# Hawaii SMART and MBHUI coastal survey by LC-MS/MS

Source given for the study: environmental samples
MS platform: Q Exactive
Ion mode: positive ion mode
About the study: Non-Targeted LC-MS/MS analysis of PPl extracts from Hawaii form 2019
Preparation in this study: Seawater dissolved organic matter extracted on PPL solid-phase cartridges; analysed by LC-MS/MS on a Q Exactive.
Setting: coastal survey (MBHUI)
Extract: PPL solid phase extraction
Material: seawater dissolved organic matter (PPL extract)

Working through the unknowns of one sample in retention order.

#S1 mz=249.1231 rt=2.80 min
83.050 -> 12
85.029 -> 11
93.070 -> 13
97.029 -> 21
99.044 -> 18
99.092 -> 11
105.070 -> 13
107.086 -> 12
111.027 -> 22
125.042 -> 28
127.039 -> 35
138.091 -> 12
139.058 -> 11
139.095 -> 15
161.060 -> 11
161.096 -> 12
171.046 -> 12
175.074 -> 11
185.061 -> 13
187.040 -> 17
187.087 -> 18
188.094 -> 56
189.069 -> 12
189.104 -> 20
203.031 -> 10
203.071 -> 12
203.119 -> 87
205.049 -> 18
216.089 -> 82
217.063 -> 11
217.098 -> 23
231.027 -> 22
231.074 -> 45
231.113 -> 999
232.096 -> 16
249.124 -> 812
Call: Ion C13H17N2O3+, likely [M+H]+ of C13H16N2O3; structure open. Confidence 0.71.
Possible structures for C13H16N2O3 [M+H]+ (probability): CC1=C(N2CC2)C(=O)C(CCO)=C(N2CC2)C1=O 0.07 | Cc1c(CO)c2c(n1C)C(=O)C=C(N(C)C)C2=O 0.07 | something else 0.86
Fragment ions: 203.119 C12H15N2O+ (CH2O2 lost) | 231.113 C13H15N2O2+ (H2O lost) | 249.124 C13H17N2O3+ precursor

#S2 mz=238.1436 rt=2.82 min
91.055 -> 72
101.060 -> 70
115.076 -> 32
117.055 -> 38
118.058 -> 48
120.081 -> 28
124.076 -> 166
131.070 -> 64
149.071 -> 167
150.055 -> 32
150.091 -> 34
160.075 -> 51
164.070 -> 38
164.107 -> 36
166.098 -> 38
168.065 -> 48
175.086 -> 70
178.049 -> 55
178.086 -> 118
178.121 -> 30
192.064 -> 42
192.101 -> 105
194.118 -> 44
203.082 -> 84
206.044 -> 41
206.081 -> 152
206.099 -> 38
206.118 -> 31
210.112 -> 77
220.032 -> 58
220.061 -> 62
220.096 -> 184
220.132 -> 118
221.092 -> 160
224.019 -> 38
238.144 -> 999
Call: Best ion formula, uncertain: C13H20NO3+.

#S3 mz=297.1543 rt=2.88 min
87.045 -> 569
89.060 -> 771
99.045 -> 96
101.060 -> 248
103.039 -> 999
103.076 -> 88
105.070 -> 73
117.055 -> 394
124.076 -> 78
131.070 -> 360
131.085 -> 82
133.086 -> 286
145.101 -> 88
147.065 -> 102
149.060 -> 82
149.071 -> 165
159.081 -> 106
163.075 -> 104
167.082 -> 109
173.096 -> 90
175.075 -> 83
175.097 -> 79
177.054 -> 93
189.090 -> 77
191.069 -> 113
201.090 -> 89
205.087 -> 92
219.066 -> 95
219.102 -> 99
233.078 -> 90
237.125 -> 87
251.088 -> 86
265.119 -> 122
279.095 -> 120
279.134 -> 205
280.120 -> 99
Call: Candidate ion formulas, none certain: C12H25O8+, score 0.80. Top candidate: [M+H]+ of C12H24O8. Assuming C12H25O8+: fragments: 175.097 C8H15O4+, 163.075 C10H11O2+, 159.081 C11H11O+, 149.060 C9H9O2+, 147.065 C6H11O4+, 145.101 C11H13+, 133.086 C6H13O3+, 131.085 C10H11+, 131.070 C6H11O3+, 117.055 C5H9O3+, 105.070 C8H9+, 103.076 C5H11O2+, 103.039 C4H7O3+, 101.060 C5H9O2+, 99.045 C5H7O2+, 89.060 C4H9O2+, 87.045 C4H7O2+.

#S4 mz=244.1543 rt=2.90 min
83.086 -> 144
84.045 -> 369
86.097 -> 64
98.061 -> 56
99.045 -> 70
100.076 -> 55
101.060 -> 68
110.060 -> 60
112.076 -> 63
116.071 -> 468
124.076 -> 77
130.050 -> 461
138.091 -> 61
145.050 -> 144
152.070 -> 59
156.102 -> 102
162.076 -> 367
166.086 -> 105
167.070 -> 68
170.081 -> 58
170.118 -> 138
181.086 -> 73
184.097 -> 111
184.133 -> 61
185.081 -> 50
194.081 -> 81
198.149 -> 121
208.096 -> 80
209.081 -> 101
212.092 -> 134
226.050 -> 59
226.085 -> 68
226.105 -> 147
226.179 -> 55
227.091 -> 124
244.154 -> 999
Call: Losses from the precursor: CH2O2 to 198.149, C3H9N to 185.081. Fragments with one fitting formula: 145.050 C6H9O4+, 130.050 C5H8NO3+, 124.076 C7H10NO+, 116.071 C5H10NO2+, 112.076 C6H10NO+, 110.060 C6H8NO+, 101.060 C5H9O2+, 100.076 C5H10NO+, 99.045 C5H7O2+, 98.061 C5H8NO+, 86.097 C5H12N+, 84.045 C4H6NO+, 83.086 C6H11+.

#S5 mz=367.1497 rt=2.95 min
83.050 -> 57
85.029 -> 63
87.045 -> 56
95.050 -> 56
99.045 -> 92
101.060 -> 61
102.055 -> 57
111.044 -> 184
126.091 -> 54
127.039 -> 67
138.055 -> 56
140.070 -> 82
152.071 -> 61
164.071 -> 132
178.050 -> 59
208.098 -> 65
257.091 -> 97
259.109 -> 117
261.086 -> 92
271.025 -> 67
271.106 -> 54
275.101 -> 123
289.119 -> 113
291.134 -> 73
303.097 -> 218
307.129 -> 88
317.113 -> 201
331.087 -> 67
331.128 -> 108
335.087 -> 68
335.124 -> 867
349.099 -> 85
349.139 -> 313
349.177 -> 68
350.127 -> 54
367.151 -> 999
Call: Ion C17H23N2O7+, likely [M+H]+ of C17H22N2O7; structure open.

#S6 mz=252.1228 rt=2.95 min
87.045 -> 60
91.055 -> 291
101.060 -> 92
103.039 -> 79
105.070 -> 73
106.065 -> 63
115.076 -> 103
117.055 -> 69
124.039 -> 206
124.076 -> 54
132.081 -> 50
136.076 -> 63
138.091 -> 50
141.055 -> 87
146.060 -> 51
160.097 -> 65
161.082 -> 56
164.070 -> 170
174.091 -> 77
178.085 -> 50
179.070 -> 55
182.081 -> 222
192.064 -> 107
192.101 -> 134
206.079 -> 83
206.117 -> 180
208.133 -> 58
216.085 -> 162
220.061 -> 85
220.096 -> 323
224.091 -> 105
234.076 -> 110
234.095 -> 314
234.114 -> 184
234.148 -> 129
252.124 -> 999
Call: Ion C13H18NO4+, likely [M+H]+ of C13H17NO4; structure open. Confidence 0.95.
Fragment ions: 87.045 C4H7O2+ (C9H11NO2 lost) | 91.055 C7H7+ (C6H11NO4 lost) | 101.060 C5H9O2+ (C8H9NO2 lost) | 103.039 C4H7O3+ (C9H11NO lost) | 105.070 C8H9+ (C5H9NO4 lost) | 106.065 C7H8N+ (C6H10O4 lost) | 115.076 C6H11O2+ (C7H7NO2 lost) | 117.055 C5H9O3+ (C8H9NO lost) | 124.039 C6H6NO2+ (C7H12O2 lost) | 124.076 C7H10NO+ (C6H8O3 lost) | 132.081 C9H10N+ (C4H8O4 lost) | 136.076 C8H10NO+ (C5H8O3 lost) | 138.091 C8H12NO+ (C5H6O3 lost) | 141.055 C7H9O3+ (C6H9NO lost) | 146.060 C9H8NO+ (C4H10O3 lost) | 160.097 C7H14NO3+ (C6H4O lost) | 161.082 C7H13O4+ (C6H5N lost) | 164.070 C9H10NO2+ (C4H8O2 lost) | 174.091 C11H12NO+ (C2H6O3 lost) | 179.070 C10H11O3+ (C3H7NO lost) | 182.081 C9H12NO3+ (C4H6O lost) | 206.117 C12H16NO2+ (CH2O2 lost) | 208.133 C12H18NO2+ (CO2 lost) | 234.114 C13H16NO3+ (H2O lost) | 252.124 C13H18NO4+ precursor

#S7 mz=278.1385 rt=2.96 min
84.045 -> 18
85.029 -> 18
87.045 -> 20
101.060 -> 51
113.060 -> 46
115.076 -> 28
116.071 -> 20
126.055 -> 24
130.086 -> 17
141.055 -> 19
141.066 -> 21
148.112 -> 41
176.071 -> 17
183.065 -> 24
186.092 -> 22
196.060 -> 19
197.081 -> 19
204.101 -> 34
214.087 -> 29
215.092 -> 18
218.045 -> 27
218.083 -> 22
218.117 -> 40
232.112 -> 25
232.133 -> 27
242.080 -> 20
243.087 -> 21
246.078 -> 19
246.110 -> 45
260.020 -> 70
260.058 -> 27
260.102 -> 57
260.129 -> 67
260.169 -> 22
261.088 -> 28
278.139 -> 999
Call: Best ion formula, uncertain: C15H20NO4+. Confidence 0.86.
Fragment ions: 84.045 C4H6NO+ (C11H14O3 lost) | 85.029 C4H5O2+ (C11H15NO2 lost) | 87.045 C4H7O2+ (C11H13NO2 lost) | 101.060 C5H9O2+ (C10H11NO2 lost) | 113.060 C6H9O2+ (C9H11NO2 lost) | 115.076 C6H11O2+ (C9H9NO2 lost) | 116.071 C5H10NO2+ (C10H10O2 lost) | 126.055 C6H8NO2+ (C9H12O2 lost) | 130.086 C6H12NO2+ (C9H8O2 lost) | 141.055 C7H9O3+ (C8H11NO lost) | 148.112 C10H14N+ (C5H6O4 lost) | 176.071 C10H10NO2+ (C5H10O2 lost) | 183.065 C9H11O4+ (C6H9N lost) | 186.092 C12H12NO+ (C3H8O3 lost) | 196.060 C9H10NO4+ (C6H10 lost) | 197.081 C10H13O4+ (C5H7N lost) | 214.087 C13H12NO2+ (C2H8O2 lost) | 232.133 C14H18NO2+ (CH2O2 lost) | 260.129 C15H18NO3+ (H2O lost) | 278.139 C15H20NO4+ precursor

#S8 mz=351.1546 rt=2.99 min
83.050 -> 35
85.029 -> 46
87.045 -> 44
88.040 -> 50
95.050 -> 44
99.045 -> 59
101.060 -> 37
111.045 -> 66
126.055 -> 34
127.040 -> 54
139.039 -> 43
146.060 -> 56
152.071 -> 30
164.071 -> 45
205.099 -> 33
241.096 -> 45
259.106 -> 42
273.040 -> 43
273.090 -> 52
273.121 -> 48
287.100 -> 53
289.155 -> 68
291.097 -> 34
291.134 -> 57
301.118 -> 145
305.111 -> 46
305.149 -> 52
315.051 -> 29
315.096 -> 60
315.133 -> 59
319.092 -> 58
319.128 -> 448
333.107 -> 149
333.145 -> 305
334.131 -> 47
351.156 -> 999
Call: The ion is C17H23N2O6+.

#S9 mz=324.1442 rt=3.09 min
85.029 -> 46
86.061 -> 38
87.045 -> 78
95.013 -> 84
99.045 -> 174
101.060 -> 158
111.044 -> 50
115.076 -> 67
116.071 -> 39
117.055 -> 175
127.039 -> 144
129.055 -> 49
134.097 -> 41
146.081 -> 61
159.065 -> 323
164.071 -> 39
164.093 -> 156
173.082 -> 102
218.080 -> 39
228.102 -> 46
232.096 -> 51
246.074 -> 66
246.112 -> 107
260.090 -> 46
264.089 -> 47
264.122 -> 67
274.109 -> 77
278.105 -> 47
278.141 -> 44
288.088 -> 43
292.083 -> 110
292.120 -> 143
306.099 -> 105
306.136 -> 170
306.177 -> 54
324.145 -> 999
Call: Ion C16H22NO6+, likely [M+H]+ of C16H21NO6; structure open. Confidence 0.83.
Fragment ions: 85.029 C4H5O2+ | 86.061 C4H8NO+ | 87.045 C4H7O2+ | 95.013 C5H3O2+ | 99.045 C5H7O2+ | 101.060 C5H9O2+ | 111.044 C6H7O2+ | 115.076 C6H11O2+ | 116.071 C5H10NO2+ | 117.055 C5H9O3+ | 127.039 C6H7O3+ (C10H15NO3 lost) | 129.055 C6H9O3+ (C10H13NO3 lost) | 134.097 C9H12N+ (C7H10O6 lost) | 146.081 C6H12NO3+ (C10H10O3 lost) | 159.065 C7H11O4+ (C9H11NO2 lost) | 164.071 C9H10NO2+ (C7H12O4 lost) | 164.093 C6H14NO4+ (C10H8O2 lost) | 173.082 C8H13O4+ (C8H9NO2 lost) | 228.102 C14H14NO2+ (C2H8O4 lost) | 274.109 C15H16NO4+ (CH6O2 lost) | 292.120 C15H18NO5+ (CH4O lost) | 306.136 C16H20NO5+ (H2O lost) | 324.145 C16H22NO6+ precursor

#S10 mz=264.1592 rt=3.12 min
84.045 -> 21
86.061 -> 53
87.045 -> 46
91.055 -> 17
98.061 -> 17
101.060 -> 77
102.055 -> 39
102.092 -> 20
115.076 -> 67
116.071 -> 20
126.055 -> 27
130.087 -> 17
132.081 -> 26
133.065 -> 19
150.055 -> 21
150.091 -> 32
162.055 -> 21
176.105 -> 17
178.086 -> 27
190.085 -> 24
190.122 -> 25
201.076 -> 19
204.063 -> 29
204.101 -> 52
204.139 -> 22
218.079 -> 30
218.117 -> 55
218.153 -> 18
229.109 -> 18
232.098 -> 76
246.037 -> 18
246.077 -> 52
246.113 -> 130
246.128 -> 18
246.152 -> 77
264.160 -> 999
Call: Ion C15H22NO3+, likely [M+H]+ of C15H21NO3; structure open. Confidence 0.89.
Fragment ions: 84.045 C4H6NO+ (C11H16O2 lost) | 86.061 C4H8NO+ (C11H14O2 lost) | 87.045 C4H7O2+ (C11H15NO lost) | 91.055 C7H7+ (C8H15NO3 lost) | 98.061 C5H8NO+ (C10H14O2 lost) | 101.060 C5H9O2+ (C10H13NO lost) | 102.055 C4H8NO2+ (C11H14O lost) | 102.092 C5H12NO+ (C10H10O2 lost) | 115.076 C6H11O2+ (C9H11NO lost) | 116.071 C5H10NO2+ (C10H12O lost) | 126.055 C6H8NO2+ (C9H14O lost) | 130.087 C6H12NO2+ (C9H10O lost) | 132.081 C9H10N+ (C6H12O3 lost) | 133.065 C9H9O+ (C6H13NO2 lost) | 150.055 C8H8NO2+ (C7H14O lost) | 150.091 C9H12NO+ (C6H10O2 lost) | 162.055 C9H8NO2+ (C6H14O lost) | 178.086 C10H12NO2+ (C5H10O lost) | 204.139 C13H18NO+ (C2H4O2 lost) | 218.117 C13H16NO2+ (C2H6O lost) | 264.160 C15H22NO3+ precursor

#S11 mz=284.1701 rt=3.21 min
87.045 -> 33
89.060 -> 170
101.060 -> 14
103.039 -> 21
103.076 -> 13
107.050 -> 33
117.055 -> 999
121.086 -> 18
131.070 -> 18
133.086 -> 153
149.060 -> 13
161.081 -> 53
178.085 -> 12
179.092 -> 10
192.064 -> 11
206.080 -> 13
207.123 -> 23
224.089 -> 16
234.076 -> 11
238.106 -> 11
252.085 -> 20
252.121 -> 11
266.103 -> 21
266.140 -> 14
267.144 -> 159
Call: [M+NH4]+ of C11H22O7; best candidate, uncertain: COC(=O)COCCOCCOCCOCCO. Likely class: Carboxylic acids and derivatives. Confidence 0.69.
Possible structures for C11H22O7 [M+NH4]+ (probability): COC(=O)COCCOCCOCCOCCO 0.69 | something else 0.31
Fragment ions: 89.060 C4H9O2+ (C7H17NO5 lost) | 117.055 C5H9O3+ (C6H17NO4 lost) | 133.086 C6H13O3+ (C5H13NO4 lost) | 267.144 C11H23O7+ (NH3 lost)

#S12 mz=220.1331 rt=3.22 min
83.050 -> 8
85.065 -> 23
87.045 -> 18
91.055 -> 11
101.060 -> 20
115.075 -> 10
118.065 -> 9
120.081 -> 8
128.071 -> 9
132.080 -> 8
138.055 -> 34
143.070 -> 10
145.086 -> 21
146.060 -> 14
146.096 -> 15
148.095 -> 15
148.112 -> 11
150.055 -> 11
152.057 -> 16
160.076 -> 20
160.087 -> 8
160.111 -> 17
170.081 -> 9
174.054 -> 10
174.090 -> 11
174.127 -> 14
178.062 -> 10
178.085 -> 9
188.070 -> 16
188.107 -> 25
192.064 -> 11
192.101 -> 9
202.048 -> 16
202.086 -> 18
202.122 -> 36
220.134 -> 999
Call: Ion C13H18NO2+, likely [M+H]+ of C13H17NO2; structure open. Confidence 0.80.
Possible structures for C13H17NO2 [M+H]+ (probability): alminoprofen, C=C(C)CNc1ccc(C(C)C(=O)O)cc1 0.19 | Dihydrosecurinine, O=C1CC2=CCC3CC2(O1)C1CCCCN31 0.03 | something else 0.78
Fragment ions: 83.050 C5H7O+ (C8H11NO lost) | 85.065 C5H9O+ (C8H9NO lost) | 87.045 C4H7O2+ (C9H11N lost) | 91.055 C7H7+ (C6H11NO2 lost) | 101.060 C5H9O2+ (C8H9N lost) | 115.075 C6H11O2+ (C7H7N lost) | 118.065 C8H8N+ (C5H10O2 lost) | 120.081 C8H10N+ (C5H8O2 lost) | 128.071 C6H10NO2+ (C7H8 lost) | 132.080 C9H10N+ (C4H8O2 lost) | 138.055 C7H8NO2+ (C6H10 lost) | 146.060 C9H8NO+ (C4H10O lost) | 146.096 C10H12N+ (C3H6O2 lost) | 148.112 C10H14N+ (C3H4O2 lost) | 150.055 C8H8NO2+ (C5H10 lost) | 160.076 C10H10NO+ (C3H8O lost) | 202.122 C13H16NO+ (H2O lost) | 220.134 C13H18NO2+ precursor

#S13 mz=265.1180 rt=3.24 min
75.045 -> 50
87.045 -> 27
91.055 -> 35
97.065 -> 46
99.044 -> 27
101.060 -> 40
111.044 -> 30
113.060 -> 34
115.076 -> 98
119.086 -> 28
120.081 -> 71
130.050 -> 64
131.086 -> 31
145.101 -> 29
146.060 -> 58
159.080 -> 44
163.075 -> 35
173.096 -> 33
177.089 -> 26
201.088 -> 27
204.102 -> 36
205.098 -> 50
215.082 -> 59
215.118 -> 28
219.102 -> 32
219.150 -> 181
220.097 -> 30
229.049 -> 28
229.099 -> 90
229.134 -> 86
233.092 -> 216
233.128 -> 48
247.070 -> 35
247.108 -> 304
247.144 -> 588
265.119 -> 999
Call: Best ion formula, uncertain: C13H17N2O4+.

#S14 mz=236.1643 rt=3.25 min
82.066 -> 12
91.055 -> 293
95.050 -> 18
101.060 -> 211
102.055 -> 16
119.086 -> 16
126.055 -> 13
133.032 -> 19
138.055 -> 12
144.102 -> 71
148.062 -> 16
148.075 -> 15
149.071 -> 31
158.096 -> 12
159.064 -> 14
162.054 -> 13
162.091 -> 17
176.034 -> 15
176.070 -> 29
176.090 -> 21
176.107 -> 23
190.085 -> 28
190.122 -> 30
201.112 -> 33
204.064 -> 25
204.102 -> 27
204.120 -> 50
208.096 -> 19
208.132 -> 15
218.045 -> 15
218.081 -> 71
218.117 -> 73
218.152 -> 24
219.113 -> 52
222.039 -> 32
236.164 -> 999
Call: The ion is C14H22NO2+. A better scan would help confirm this. Confidence 0.98.
Possible structures for C14H21NO2 [M+H]+ (probability): 5-(1-phenylpropan-2-ylamino)pentanoic acid, CC(Cc1ccccc1)NCCCCC(=O)O 0.17 | 3-methyl-2-(1-phenylpropan-2-ylamino)butanoic acid, CC(Cc1ccccc1)NC(C(=O)O)C(C)C 0.04 | something else 0.79
Fragment ions: 82.066 C5H8N+ (C9H14O2 lost) | 91.055 C7H7+ (C7H15NO2 lost) | 95.050 C6H7O+ (C8H15NO lost) | 101.060 C5H9O2+ (C9H13N lost) | 102.055 C4H8NO2+ (C10H14 lost) | 119.086 C9H11+ (C5H11NO2 lost) | 126.055 C6H8NO2+ (C8H14 lost) | 138.055 C7H8NO2+ (C7H14 lost) | 144.102 C7H14NO2+ (C7H8 lost) | 148.075 C9H10NO+ (C5H12O lost) | 158.096 C11H12N+ (C3H10O2 lost) | 176.107 C11H14NO+ (C3H8O lost) | 236.164 C14H22NO2+ precursor

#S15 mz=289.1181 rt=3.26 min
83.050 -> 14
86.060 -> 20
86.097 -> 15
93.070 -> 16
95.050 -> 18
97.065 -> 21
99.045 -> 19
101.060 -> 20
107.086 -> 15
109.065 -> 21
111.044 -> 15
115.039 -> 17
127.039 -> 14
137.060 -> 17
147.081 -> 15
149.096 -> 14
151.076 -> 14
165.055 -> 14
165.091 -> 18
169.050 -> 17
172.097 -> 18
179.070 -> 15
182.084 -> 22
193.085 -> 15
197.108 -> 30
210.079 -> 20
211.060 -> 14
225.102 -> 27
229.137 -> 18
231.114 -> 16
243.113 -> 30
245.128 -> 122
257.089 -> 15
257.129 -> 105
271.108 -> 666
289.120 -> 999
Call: Ion C15H17N2O4+, likely [M+H]+ of C15H16N2O4; structure open.

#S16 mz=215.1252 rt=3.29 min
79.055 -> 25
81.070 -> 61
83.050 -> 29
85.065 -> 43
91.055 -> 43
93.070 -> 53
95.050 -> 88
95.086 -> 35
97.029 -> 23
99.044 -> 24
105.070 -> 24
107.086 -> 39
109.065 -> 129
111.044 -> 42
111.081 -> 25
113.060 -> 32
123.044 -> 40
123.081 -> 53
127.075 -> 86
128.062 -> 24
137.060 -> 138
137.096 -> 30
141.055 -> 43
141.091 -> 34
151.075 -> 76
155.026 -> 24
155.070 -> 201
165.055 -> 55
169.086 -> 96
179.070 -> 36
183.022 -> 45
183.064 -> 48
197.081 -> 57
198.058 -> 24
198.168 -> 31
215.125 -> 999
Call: Fragments with one fitting formula: 155.070 C8H11O3+, 141.091 C8H13O2+, 141.055 C7H9O3+.
